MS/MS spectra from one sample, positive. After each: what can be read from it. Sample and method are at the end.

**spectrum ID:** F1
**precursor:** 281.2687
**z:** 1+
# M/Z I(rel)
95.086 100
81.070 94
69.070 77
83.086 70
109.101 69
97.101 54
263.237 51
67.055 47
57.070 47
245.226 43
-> Tentatively the lipid FA 18:2 amide (C18H33NO, [M+H]+). The selected precursor is its M+1 isotope peak. Elutes at 5.6 min.

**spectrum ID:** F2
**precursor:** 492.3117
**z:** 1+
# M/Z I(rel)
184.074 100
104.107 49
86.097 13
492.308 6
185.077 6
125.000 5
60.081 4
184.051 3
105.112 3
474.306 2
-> Main product ions: 184.074 C5H15NO4P+, 104.107 C5H14NO+. Tentatively the lipid LPC 16:2 (C24H46NO7P, [M+H]+). Elutes at 4.9 min.

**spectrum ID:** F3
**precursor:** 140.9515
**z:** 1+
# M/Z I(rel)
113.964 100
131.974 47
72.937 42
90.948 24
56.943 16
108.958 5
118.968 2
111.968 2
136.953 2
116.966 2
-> Likely inorganic or metal-containing ion. Elutes at 8.1 min.

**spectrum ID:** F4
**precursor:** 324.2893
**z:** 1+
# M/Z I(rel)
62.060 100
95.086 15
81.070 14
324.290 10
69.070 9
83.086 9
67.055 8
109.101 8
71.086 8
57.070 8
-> Main product ions: 95.086 C7H11+, 81.070 C6H9+, 69.070 C5H9+, 62.060 C2H8NO+. Tentatively the lipid NAE 18:2 (C20H37NO2, [M+H]+). Elutes at 5.5 min.

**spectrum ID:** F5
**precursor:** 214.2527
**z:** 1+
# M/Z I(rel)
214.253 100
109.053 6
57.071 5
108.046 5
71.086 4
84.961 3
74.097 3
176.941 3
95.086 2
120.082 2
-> Fragment formulas: 74.097 C4H12N+, 71.086 C5H11+, 57.071 C4H9+. Likely formula C14H31N ([M+H]+, ion C14H32N+). Elutes at 4.6 min.

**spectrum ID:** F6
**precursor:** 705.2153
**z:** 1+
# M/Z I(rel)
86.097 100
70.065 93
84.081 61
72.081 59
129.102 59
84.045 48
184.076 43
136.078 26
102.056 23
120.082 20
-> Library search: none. Candidate ion formulas, none certain: C33H38FN2O12S+ (score 0.81, explains 98%). Under C33H38FN2O12S+: fragments: 86.097 C5H12N+, 70.065 C4H8N+. Elutes at 3.3 min.

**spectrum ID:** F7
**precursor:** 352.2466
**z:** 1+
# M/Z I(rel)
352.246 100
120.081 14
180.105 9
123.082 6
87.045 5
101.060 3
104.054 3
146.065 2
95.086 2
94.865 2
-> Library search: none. No formula scored well. Fragments with one fitting formula: 120.081 C8H10N+, 101.060 C5H9O2+, 95.086 C7H11+, 87.045 C4H7O2+. Elutes at 3.5 min.

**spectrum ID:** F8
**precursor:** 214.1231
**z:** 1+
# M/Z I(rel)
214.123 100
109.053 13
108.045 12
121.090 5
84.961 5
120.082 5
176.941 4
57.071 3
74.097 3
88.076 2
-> Likely formula C14H15NO ([M+H]+, ion C14H16NO+). Likely class: Benzene and substituted derivatives. A better scan would help confirm this. Elutes at 4.7 min.
Possible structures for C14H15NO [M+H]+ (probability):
  4-(2,6-dimethylanilino)phenol, Cc1cccc(C)c1Nc1ccc(O)cc1, p=0.11
  4-(3,5-dimethylanilino)phenol, Cc1cc(C)cc(Nc2ccc(O)cc2)c1, p=0.07
  4-(3,4-dimethylanilino)phenol, Cc1ccc(Nc2ccc(O)cc2)cc1C, p=0.04
  none of these, p=0.78

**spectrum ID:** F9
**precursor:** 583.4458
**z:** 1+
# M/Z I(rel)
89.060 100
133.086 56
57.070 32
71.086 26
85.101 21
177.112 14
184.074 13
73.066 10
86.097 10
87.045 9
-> Main product ions: 133.086 C6H13O3+, 89.060 C4H9O2+, 57.070 C4H9+. [M+H]+ of C30H62O10; probably Polidocanol, CCCCCCCCCCCCOCCOCCOCCOCCOCCOCCOCCOCCOCCO or a near isomer. Likely class: Organooxygen compounds. Elutes at 5.5 min.
Possible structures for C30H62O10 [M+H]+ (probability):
  Polidocanol, CCCCCCCCCCCCOCCOCCOCCOCCOCCOCCOCCOCCOCCO, p=0.84
  none of these, p=0.16

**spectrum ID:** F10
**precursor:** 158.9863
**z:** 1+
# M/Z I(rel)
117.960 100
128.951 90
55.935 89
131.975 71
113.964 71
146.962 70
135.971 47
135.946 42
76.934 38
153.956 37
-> Likely inorganic or metal-containing ion. Elutes at 7.8 min.

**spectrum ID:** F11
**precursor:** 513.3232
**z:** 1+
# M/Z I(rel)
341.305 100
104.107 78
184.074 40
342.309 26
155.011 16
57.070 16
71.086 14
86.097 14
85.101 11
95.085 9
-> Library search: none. No formula scored well. Fragments with one fitting formula: 104.107 C5H14NO+, 86.097 C5H12N+, 85.101 C6H13+, 71.086 C5H11+, 57.070 C4H9+. Elutes at 5.0 min.

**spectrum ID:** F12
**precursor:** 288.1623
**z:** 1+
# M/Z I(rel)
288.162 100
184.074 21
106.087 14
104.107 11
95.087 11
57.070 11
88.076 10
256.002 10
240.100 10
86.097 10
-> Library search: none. No formula scored well. Fragments with one fitting formula: 106.087 C4H12NO2+, 104.107 C5H14NO+, 95.087 C7H11+, 88.076 C4H10NO+, 57.070 C4H9+. Elutes at 5.0 min.

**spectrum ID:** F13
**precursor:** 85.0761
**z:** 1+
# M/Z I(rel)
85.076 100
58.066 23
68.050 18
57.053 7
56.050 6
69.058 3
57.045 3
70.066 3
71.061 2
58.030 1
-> Fragments: 71.061 C3H7N2+, 68.050 C4H6N+, 58.066 C3H8N+, 57.045 C2H5N2+, 56.050 C3H6N+. Likely formula C4H8N2 ([M+H]+, ion C4H9N2+). Elutes at 5.6 min.

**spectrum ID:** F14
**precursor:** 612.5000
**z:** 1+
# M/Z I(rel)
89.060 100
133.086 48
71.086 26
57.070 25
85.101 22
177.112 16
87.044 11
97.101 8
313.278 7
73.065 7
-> Main product ions: 87.044 C4H7O2+, 85.101 C6H13+, 71.086 C5H11+, 57.070 C4H9+. [M+NH4]+ of C32H66O9; a weak lead is CCCCCCCCCCCCOCCOCCOCCOCCOCCOCCOCCOCCOCCCC or something close to it. Likely class: Organooxygen compounds. Elutes at 6.0 min.
Possible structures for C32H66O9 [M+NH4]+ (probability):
  CCCCCCCCCCCCOCCOCCOCCOCCOCCOCCOCCOCCOCCCC, p=0.63
  CCCCCCCCCCCCCCCCOCCOCCOCCOCCOCCOCCOCCOCCO, p=0.04
  none of these, p=0.33

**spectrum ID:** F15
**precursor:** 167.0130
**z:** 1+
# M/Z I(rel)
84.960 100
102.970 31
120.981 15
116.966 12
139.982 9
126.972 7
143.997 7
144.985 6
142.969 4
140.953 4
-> Likely inorganic or metal-containing ion. Elutes at 9.0 min.

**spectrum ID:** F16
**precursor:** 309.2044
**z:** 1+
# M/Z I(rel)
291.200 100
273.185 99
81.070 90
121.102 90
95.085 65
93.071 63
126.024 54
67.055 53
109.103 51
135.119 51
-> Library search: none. No formula scored well. Precursor loses 2 H2O to 273.185. Fragments with one fitting formula: 121.102 C9H13+, 95.085 C7H11+, 93.071 C7H9+, 81.070 C6H9+, 67.055 C5H7+. Elutes at 4.5 min.

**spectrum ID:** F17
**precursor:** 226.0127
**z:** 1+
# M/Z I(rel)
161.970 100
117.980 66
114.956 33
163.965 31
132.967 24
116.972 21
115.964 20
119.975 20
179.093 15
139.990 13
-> Likely inorganic or metal-containing ion. Elutes at 6.4 min.

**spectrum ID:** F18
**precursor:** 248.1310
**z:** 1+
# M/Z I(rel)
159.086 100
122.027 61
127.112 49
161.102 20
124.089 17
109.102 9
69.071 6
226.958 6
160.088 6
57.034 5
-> Likely formula C11H21NO3S ([M+H]+, ion C11H22NO3S+). Likely class: Carboxylic acids and derivatives. A better scan would help confirm this. Elutes at 2.6 min.

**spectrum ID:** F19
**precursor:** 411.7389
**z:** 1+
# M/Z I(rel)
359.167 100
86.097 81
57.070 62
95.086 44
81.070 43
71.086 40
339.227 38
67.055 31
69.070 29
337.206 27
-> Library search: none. No formula scored well. Fragments with one fitting formula: 95.086 C7H11+, 86.097 C5H12N+, 81.070 C6H9+, 71.086 C5H11+, 57.070 C4H9+. Elutes at 7.8 min.

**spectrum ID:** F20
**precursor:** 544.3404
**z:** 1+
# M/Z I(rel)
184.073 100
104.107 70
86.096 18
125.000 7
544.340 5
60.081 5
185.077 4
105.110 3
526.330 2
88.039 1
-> Ion formula probably C26H52NNaO7P+. Likely class: Glycerophospholipids. This ion alone may not settle the call. Elutes at 5.2 min.

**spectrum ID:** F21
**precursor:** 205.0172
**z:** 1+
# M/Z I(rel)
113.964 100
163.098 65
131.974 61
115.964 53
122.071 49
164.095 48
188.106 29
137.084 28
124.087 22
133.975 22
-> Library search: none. No formula scored well. Elutes at 6.3 min.

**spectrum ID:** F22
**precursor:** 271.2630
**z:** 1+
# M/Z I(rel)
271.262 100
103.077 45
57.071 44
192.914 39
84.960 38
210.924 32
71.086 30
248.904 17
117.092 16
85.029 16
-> Assigned ions: 117.092 C6H13O2+, 103.077 C5H11O2+, 71.086 C5H11+, 57.071 C4H9+. Ion formula probably C17H35O2+. Elutes at 2.6 min.

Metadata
Sample origin: Mus musculus
MS platform: Q-Exactive
Preparation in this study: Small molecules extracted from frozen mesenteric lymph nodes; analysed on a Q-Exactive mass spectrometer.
Material: mesenteric lymph node
Time: 6 weeks
Treatment: IHH exposure in chamber
Medium: high-fat diet
Genotype: LDLR knockout
Latitude and longitude as deposited: 32.84 N, 117.26 W
Study: Mouse Mesenteric Lymph Node Metabolites
